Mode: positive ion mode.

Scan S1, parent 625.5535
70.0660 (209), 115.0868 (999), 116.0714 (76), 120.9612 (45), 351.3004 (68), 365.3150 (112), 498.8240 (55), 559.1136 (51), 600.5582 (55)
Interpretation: C37H73N2O5+; most likely C37H72N2O5 as [M+H]+. No structure assigned. (p = 0.97). tR 81.2 min.
Candidates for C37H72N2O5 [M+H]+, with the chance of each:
Ornithine-containing lipid, CC(C)CCCCCCCCCCCC(=O)OC(CCCCCCCCCCCC(C)C)CC(=O)NC(CCCN)C(=O)O 0.19
CCCCCCCCCCCCCCC(CC(=O)NC(CCCN)C(=O)O)OC(=O)CCCCCCCCCCCC(C)C (in silico) 0.05
not listed 0.76

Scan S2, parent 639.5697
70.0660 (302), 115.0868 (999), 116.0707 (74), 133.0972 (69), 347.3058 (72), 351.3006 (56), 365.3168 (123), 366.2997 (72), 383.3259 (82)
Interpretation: Assigned ions: 383.3259 C22H43N2O3+, 365.3168 C22H41N2O2+, 115.0868 C5H11N2O+, 70.0660 C4H8N+. C38H75N2O5+; most likely C38H74N2O5 as [M+H]+. No structure assigned. (p = 0.96). tR 81.1 min.
Candidates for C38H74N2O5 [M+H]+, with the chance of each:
CCCCCCCCCCCCCCCCC(=O)OC(CCCCCCCCCCCCC)CC(=O)NC(CCCN)C(=O)O (in silico) 0.08
CCCCCCCCCCCCCCCCC(=O)OC(CCCCCCCC)CCCCCCC(=O)NC(CCCN)C(=O)O 0.03
CC(C)CCCCCCCCCCCCCC(=O)OC(CCCCCCCCCCC(C)C)CC(=O)NC(CCCN)C(=O)O (in silico) 0.03
not listed 0.86

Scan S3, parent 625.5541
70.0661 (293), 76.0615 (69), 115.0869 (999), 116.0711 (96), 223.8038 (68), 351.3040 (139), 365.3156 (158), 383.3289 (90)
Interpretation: Main product ions: 365.3156 C22H41N2O2+, 116.0711 C5H10NO2+, 115.0869 C5H11N2O+, 70.0661 C4H8N+. C37H73N2O5+; most likely C37H72N2O5 as [M+H]+. No structure assigned. (p = 0.99). tR 81.1 min.
Candidates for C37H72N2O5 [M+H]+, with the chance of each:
Ornithine-containing lipid, CC(C)CCCCCCCCCCCC(=O)OC(CCCCCCCCCCCC(C)C)CC(=O)NC(CCCN)C(=O)O 0.19
CCCCCCCCCCCCCCC(CC(=O)NC(CCCN)C(=O)O)OC(=O)CCCCCCCCCCCC(C)C (in silico) 0.05
not listed 0.76

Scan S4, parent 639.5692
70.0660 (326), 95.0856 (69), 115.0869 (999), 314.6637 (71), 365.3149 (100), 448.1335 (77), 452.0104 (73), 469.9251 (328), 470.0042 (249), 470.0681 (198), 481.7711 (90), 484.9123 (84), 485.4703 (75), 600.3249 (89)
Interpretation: Best ion formula, uncertain: C38H75N2O5+. (p = 0.66). tR 81.1 min.

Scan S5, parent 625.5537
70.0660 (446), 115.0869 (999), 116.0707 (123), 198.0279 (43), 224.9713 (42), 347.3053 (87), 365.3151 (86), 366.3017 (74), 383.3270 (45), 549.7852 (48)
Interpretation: C37H73N2O5+; most likely C37H72N2O5 as [M+H]+. No structure assigned. (p = 0.99). tR 81.1 min.
Candidates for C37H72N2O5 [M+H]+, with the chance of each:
Ornithine-containing lipid, CC(C)CCCCCCCCCCCC(=O)OC(CCCCCCCCCCCC(C)C)CC(=O)NC(CCCN)C(=O)O 0.19
CCCCCCCCCCCCCCC(CC(=O)NC(CCCN)C(=O)O)OC(=O)CCCCCCCCCCCC(C)C (in silico) 0.05
not listed 0.76

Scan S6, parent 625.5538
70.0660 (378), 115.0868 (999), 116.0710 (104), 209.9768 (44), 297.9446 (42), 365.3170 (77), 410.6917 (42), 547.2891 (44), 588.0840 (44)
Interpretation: Assigned ions: 115.0868 C5H11N2O+, 70.0660 C4H8N+. C37H73N2O5+; most likely C37H72N2O5 as [M+H]+. No structure assigned. Class: Carboxylic acids and derivatives. (p = 0.97). tR 81.2 min.
Candidates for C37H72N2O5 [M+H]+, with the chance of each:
Ornithine-containing lipid, CC(C)CCCCCCCCCCCC(=O)OC(CCCCCCCCCCCC(C)C)CC(=O)NC(CCCN)C(=O)O 0.13
5-amino-2-(9-decanoyloxydocosanoylamino)pentanoic acid, CCCCCCCCCCCCCC(CCCCCCCC(=O)NC(CCCN)C(=O)O)OC(=O)CCCCCCCCC 0.03
CCCCCCCCCCCCCCCC(=O)OC(CCCCCCCC)CCCCCCC(=O)NC(CCCN)C(=O)O 0.03
not listed 0.81

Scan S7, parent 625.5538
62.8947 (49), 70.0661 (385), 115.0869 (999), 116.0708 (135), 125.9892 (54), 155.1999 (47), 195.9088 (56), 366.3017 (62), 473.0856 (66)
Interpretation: Assigned ions: 366.3017 C22H40NO3+, 116.0708 C5H10NO2+, 115.0869 C5H11N2O+, 70.0661 C4H8N+. C37H73N2O5+; most likely C37H72N2O5 as [M+H]+. No structure assigned. Class: Carboxylic acids and derivatives. (p = 0.97). tR 81.2 min.
Candidates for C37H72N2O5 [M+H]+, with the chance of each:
Ornithine-containing lipid, CC(C)CCCCCCCCCCCC(=O)OC(CCCCCCCCCCCC(C)C)CC(=O)NC(CCCN)C(=O)O 0.13
5-amino-2-(9-decanoyloxydocosanoylamino)pentanoic acid, CCCCCCCCCCCCCC(CCCCCCCC(=O)NC(CCCN)C(=O)O)OC(=O)CCCCCCCCC 0.03
CCCCCCCCCCCCCCCC(=O)OC(CCCCCCCC)CCCCCCC(=O)NC(CCCN)C(=O)O 0.03
not listed 0.81

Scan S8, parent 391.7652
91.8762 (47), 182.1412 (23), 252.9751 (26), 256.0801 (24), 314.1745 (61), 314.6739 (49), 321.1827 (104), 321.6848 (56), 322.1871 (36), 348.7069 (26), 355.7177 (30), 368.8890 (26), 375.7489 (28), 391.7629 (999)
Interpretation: Likely inorganic or metal-containing ion. (p = 0.65). tR 81.2 min.

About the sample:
Source: Streptomyces coelicolor
MS platform: Diones UltiMate 3000
Preparation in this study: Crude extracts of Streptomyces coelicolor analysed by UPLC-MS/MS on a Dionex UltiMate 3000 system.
Study: Streptomyces data August 2019
MassIVE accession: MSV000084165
